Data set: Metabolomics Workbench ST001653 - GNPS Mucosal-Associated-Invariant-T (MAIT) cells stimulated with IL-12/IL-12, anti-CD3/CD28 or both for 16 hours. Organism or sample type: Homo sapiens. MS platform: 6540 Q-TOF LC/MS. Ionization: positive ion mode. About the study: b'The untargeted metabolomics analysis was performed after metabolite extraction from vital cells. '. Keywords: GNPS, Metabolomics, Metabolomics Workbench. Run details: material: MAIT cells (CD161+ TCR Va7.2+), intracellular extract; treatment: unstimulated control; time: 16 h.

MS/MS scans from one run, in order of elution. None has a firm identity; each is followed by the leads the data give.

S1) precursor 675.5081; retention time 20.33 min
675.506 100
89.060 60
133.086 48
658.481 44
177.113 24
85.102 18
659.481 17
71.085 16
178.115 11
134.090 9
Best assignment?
Likely formula C33H68O12 ([M+NH4]+, ion C33H72NO12+). Class: Organooxygen compounds. The selected precursor is its M+1 isotope peak.

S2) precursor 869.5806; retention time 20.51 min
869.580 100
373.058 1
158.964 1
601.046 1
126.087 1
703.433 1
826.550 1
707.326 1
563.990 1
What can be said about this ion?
Best ion formula, uncertain: C42H86NaO16+. Another ion of the same compound would help confirm this.

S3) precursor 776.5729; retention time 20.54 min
776.573 100 C38H82NO14+ (precursor)
89.060 34 C4H9O2+
759.547 27 C38H79O14+ (loss of NH3)
133.086 22 C6H13O3+
760.550 16
71.085 14 C5H11+
177.112 10 C8H17O4+
221.137 9 C10H21O5+
301.274 7 C18H37O3+
85.101 5 C6H13+
Identity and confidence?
Tentatively CCCCCCCCCCCCOCCOCCOCCOCCOCCOCCOCCOCCOCCOCCOCCOCCOCCO or a related isomer (C38H78O14, [M+NH4]+). Class: Organooxygen compounds.
Possible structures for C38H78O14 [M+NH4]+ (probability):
  0.19 CCCCCCCCCCCCOCCOCCOCCOCCOCCOCCOCCOCCOCCOCCOCCOCCOCCO
  0.81 none of these

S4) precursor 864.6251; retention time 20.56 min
864.624 100 C42H90NO16+ (precursor)
133.086 15 C6H13O3+
85.101 12 C6H13+
89.059 10 C4H9O2+
71.086 9 C5H11+
847.598 8 C42H87O16+ (loss of NH3)
848.601 7
177.112 7 C8H17O4+
113.130 4
353.215 3 C16H33O8+
Identity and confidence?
Likely CCCCCCCCCCCCOCCOCCOCCOCCOCCOCCOCCOCCOCCOCCOCCOCCOCCOCCOCCO or a close isomer (C42H86O16, [M+NH4]+).
Possible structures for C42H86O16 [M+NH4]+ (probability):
  0.73 CCCCCCCCCCCCOCCOCCOCCOCCOCCOCCOCCOCCOCCOCCOCCOCCOCCOCCOCCO
  0.27 none of these

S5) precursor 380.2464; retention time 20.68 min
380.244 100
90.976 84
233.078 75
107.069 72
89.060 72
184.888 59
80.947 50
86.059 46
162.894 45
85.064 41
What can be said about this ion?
Fragments with one fitting formula: 89.060 C4H9O2+. Often a marker: 89.060 (polyethylene glycol unit); isomers are possible.

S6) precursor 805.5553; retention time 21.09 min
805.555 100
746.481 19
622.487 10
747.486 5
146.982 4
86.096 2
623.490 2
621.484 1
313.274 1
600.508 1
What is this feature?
Ion formula C44H80NNaO8P+; adduct and structure open. The selected precursor is its M+1 isotope peak.

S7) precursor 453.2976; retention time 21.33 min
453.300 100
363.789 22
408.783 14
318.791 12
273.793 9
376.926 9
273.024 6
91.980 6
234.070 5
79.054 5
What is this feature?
Fragments with one fitting formula: 79.054 C6H7+.

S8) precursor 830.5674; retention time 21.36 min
830.565 100 C46H82NNaO8P+ (precursor)
146.982 11 C2H5NaO4P+
86.097 9 C5H12N+
771.490 8 C43H73NaO8P+ (loss of C3H9N)
647.498 8
772.498 8 C43H74NaO8P+•
648.505 8
773.508 5 C43H75NaO8P+ (loss of C3H7N)
185.134 4
222.119 4
What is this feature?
Likely formula C46H82NO8P ([M+Na]+, ion C46H82NNaO8P+). Class: Glycerophospholipids.

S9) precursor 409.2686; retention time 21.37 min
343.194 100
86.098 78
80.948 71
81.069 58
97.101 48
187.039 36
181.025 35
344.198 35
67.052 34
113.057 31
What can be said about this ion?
Fragments with one fitting formula: 97.101 C7H13+, 81.069 C6H9+.

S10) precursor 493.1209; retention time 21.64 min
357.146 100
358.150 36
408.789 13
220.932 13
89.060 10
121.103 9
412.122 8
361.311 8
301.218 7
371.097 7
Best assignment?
Fragments with one fitting formula: 89.060 C4H9O2+.

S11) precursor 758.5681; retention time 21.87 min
184.073 100 C5H15NO4P+
758.568 23 C42H81NO8P+ (precursor)
691.318 5
360.152 4
185.077 4
357.148 3
87.093 3
184.130 3
86.097 3
133.084 2
What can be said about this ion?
Likely formula C42H80NO8P ([M+H]+, ion C42H81NO8P+).

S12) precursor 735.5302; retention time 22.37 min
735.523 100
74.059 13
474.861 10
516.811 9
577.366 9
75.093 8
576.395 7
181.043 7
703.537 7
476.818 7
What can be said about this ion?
Fragments with one fitting formula: 74.059 C3H8NO+.

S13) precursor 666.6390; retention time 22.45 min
666.639 100 C42H84NO4+ (precursor)
311.294 69 C20H39O2+
312.296 12
659.393 6
115.073 4
531.839 3
326.143 3
393.254 3
378.897 3
497.132 2
Annotation?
Best ion formula, uncertain: C42H84NO4+. Class: Fatty Acyls.
Possible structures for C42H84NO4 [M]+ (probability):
  0.15 dimethylbis[2-(octadecanoyloxy)ethyl]azanium, CCCCCCCCCCCCCCCCCC(=O)OCC[N+](C)(C)CCOC(=O)CCCCCCCCCCCCCCCCC
  0.85 none of these

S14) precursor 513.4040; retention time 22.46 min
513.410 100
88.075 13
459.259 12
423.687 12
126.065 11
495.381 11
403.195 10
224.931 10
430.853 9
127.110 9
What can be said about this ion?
Fragments with one fitting formula: 88.075 C4H10NO+.

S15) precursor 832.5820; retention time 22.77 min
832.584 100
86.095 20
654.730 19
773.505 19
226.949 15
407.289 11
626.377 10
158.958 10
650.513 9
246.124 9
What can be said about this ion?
Best ion formula, uncertain: C46H84NNaO8P+.

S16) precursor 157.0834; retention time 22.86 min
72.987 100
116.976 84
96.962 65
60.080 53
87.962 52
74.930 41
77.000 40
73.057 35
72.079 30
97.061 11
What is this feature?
Neutral losses: C2H4O2 to 97.061.

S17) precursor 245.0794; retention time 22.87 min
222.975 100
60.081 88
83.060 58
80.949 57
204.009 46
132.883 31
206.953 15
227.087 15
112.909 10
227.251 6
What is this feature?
Fragments with one fitting formula: 83.060 C4H7N2+, 60.081 C3H10N+.

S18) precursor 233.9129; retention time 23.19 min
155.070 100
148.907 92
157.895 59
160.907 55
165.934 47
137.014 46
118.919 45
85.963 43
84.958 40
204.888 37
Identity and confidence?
Likely inorganic or metal-containing ion.

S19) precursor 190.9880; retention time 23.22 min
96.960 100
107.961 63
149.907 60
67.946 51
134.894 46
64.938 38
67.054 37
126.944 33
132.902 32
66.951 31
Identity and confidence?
Likely inorganic or metal-containing ion.

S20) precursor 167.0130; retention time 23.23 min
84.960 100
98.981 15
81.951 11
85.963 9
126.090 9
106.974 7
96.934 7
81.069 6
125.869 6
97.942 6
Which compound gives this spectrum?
Likely inorganic or metal-containing ion.

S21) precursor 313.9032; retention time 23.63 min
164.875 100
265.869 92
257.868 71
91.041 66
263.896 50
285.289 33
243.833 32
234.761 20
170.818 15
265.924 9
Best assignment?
Likely inorganic or metal-containing ion.

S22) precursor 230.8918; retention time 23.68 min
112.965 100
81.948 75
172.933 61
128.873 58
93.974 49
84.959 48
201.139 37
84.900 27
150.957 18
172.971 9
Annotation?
Likely inorganic or metal-containing ion.

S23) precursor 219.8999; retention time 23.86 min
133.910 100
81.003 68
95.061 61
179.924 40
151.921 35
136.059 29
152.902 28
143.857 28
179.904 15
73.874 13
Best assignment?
Likely inorganic or metal-containing ion.

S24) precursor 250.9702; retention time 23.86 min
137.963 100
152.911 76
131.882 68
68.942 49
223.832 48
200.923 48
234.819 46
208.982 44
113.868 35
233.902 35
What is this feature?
Likely inorganic or metal-containing ion.

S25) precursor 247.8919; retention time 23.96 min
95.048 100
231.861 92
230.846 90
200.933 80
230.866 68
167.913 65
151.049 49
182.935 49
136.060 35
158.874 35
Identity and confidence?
Likely inorganic or metal-containing ion.

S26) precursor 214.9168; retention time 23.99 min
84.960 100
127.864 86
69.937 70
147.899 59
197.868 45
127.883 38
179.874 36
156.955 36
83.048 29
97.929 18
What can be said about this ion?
Likely inorganic or metal-containing ion.
